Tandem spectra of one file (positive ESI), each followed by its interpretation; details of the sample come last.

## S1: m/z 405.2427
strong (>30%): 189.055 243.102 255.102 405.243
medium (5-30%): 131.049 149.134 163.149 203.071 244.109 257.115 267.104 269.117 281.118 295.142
No confident formula. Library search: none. Retention time: 580 s.

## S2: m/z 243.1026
strong (>30%): 131.049 [C9H7O+ loss of C6H8O2] 189.055 [C11H9O3+ loss of C4H6] 243.101 [C15H15O3+ precursor]
medium (5-30%): 145.064 [C10H9O+ loss of C5H6O2] 159.044 [C10H7O2+ loss of C5H8O] 173.059 [C11H9O2+ loss of C4H6O] 175.040 [C10H7O3+ loss of C5H8] 177.044 184.048 186.052 201.058 210.224 214.869 241.216
Likely formula C15H14O3 ([M+H]+, ion C15H15O3+). Confidence 0.71. Retention time: 581 s.
Ranked candidates: Meranzin, COc1ccc2ccc(=O)oc2c1CC(O)C(C)(C)O as [M+H-2H2O]+ 0.06; Auraptenol, C=C(C)C(O)Cc1c(OC)ccc2ccc(=O)oc12 as [M+H-H2O]+ 0.05; other 0.89

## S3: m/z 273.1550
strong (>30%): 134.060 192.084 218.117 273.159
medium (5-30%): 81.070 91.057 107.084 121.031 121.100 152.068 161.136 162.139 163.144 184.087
Fragments with one fitting formula: 81.070 C6H9+. Candidate ion formulas, none certain: C11H21N4O4+, score 0.08. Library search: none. Retention time: 582 s.

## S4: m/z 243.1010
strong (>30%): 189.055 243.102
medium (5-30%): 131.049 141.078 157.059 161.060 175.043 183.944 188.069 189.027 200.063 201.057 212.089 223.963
Composition C15H15O3+; not identified further. Retention time: 583 s.

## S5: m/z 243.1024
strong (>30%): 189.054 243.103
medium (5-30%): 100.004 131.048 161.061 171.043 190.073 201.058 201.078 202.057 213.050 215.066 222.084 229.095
Composition C15H15O3+; not identified further. Retention time: 584 s.

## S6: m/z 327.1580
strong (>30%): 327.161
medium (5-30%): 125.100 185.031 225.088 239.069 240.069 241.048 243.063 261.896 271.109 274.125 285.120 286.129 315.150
Best ion formula, uncertain: C20H23O4+. Retention time: 588 s.

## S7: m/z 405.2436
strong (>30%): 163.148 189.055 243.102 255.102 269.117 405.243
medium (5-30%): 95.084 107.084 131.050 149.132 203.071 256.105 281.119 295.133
Candidate ion formulas, none certain: C27H33O3+, score 0.60. If C27H33O3+: fragment formulas: 295.133 C19H19O3+, 269.117 C17H17O3+, 255.102 C16H15O3+, 243.102 C15H15O3+, 203.071 C12H11O3+, 189.055 C11H9O3+, 163.148 C12H19+, 149.132 C11H17+, 131.050 C9H7O+, 107.084 C8H11+, 95.084 C7H11+. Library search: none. Retention time: 589 s.

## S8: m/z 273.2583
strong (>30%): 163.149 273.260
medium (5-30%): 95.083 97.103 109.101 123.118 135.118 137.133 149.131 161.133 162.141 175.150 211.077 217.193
Composition C20H33+; not identified further. Retention time: 589 s.

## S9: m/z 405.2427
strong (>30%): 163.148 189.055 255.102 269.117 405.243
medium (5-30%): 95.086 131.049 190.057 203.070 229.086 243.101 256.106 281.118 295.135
Candidate ion formulas, none certain: C27H33O3+, score 0.66. If C27H33O3+: fragment formulas: 295.135 C19H19O3+, 281.118 C18H17O3+, 269.117 C17H17O3+, 255.102 C16H15O3+, 243.101 C15H15O3+, 229.086 C14H13O3+, 203.070 C12H11O3+, 189.055 C11H9O3+, 163.148 C12H19+, 131.049 C9H7O+, 95.086 C7H11+. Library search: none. Retention time: 590 s.

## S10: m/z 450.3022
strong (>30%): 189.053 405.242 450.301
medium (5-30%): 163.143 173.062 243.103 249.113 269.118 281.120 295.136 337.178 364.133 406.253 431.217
Precursor loses C2H7N to 405.242. Fragments with one fitting formula: 163.143 C7H19N2O2+. No confident formula. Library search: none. Retention time: 590 s.

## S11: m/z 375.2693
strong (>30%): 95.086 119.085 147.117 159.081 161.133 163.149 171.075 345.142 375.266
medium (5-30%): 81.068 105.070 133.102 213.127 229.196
Candidate ion formulas, none certain: C27H35O+, score 0.55. If C27H35O+: peaks explained: 229.196 C17H25+, 213.127 C15H17O+, 163.149 C12H19+, 161.133 C12H17+, 159.081 C11H11O+, 147.117 C11H15+, 133.102 C10H13+, 119.085 C9H11+, 105.070 C8H9+, 95.086 C7H11+. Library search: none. Retention time: 593 s.

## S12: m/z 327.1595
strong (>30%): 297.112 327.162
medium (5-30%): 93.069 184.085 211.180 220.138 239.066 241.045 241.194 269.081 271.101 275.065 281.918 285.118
Best ion formula, uncertain: C20H23O4+. Some main peaks are unassigned, so the spectrum may be mixed. Retention time: 594 s.

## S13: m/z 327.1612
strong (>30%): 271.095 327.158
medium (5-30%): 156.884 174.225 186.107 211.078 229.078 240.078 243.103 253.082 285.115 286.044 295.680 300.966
Best ion formula, uncertain: C20H23O4+. A better scan would help confirm this. Retention time: 594 s.

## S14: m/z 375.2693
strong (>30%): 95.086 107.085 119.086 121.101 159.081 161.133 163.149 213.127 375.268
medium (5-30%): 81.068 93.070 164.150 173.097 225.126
Candidate ion formulas, none certain: C27H35O+, score 0.63. If C27H35O+: main product ions: 225.126 C16H17O+, 213.127 C15H17O+, 173.097 C12H13O+, 163.149 C12H19+, 161.133 C12H17+, 159.081 C11H11O+, 121.101 C9H13+, 119.086 C9H11+, 107.085 C8H11+, 95.086 C7H11+, 93.070 C7H9+. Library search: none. Retention time: 595 s.

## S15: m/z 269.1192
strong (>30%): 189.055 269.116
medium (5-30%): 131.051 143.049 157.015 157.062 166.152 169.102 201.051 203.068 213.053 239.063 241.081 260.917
Best ion formula, uncertain: C17H17O3+. A better scan would help confirm this. Retention time: 596 s.

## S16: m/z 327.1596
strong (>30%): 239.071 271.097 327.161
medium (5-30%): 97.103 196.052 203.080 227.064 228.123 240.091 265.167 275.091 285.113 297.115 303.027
Best ion formula, uncertain: C20H23O4+. Retention time: 596 s.

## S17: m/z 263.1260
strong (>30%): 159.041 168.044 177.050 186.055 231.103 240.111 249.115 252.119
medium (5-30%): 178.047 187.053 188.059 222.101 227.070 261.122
Best ion formula, uncertain: C15H19O4+. Another ion of the same compound would help confirm this. Some main peaks are unassigned, so the spectrum may be mixed. Retention time: 598 s.

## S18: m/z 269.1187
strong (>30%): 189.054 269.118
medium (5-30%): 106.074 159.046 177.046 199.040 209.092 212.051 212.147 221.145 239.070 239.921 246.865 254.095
Best ion formula, uncertain: C17H17O3+. A better scan would help confirm this. Retention time: 600 s.

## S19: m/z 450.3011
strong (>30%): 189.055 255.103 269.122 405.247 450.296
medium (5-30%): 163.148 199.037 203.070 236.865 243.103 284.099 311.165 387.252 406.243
Fragments with one fitting formula: 163.148 C12H19+. Candidate ion formulas, none certain: C26H44NO3S+, score 0.10. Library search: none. Retention time: 600 s.

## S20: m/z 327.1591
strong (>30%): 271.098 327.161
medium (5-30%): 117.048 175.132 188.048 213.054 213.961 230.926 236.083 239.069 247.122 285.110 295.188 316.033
Best ion formula, uncertain: C20H23O4+. Retention time: 601 s.

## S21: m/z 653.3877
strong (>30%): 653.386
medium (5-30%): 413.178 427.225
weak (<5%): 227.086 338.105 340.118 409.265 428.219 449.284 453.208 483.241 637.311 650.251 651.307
Composition C33H58NaO11+; not identified further. A better scan would help confirm this. Retention time: 602 s.

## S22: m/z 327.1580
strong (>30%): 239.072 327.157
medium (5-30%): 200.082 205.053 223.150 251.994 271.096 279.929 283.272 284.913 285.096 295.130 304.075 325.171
Best ion formula, uncertain: C20H23O4+. Some main peaks are unassigned, so the spectrum may be mixed. Retention time: 602 s.

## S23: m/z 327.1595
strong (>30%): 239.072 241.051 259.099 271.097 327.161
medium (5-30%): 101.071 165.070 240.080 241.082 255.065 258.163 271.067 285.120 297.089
Best ion formula, uncertain: C20H23O4+. Retention time: 604 s.

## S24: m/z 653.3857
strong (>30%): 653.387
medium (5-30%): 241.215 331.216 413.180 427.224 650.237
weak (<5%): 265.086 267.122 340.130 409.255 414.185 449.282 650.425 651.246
Best ion formula, uncertain: C33H58NaO11+. A better scan would help confirm this. Retention time: 606 s.

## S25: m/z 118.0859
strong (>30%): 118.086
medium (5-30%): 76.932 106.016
Composition C5H12NO2+; not identified further. A better scan would help confirm this. Retention time: 610 s.

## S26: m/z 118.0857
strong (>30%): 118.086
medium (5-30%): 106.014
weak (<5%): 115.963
Composition C5H12NO2+; not identified further. A better scan would help confirm this. Retention time: 611 s.

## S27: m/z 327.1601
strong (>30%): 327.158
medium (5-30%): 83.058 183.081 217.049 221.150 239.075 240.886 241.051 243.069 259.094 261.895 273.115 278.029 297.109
Best ion formula, uncertain: C20H23O4+. Retention time: 611 s.

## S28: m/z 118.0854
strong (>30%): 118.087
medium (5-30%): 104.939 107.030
Best ion formula, uncertain: C5H12NO2+. A better scan would help confirm this. Retention time: 612 s.

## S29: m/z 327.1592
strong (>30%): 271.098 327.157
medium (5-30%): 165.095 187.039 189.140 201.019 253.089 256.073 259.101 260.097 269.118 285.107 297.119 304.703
Likely formula C20H22O4 ([M+H]+, ion C20H23O4+). Retention time: 612 s.

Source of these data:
Source: Citrus sinensis
Acquired on: maXis 4G
Preparation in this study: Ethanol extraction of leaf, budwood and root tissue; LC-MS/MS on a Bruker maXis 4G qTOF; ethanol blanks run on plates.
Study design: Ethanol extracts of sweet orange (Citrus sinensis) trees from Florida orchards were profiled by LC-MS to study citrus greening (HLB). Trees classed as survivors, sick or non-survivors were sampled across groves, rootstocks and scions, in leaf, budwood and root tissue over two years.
Extract: ethanol
Setting: orchard grove
Disease rating: 4.5
Strain: Parson Brown scion
Health: Sick
Genotype: rootstock Sour Orange
Material: Roots
Title: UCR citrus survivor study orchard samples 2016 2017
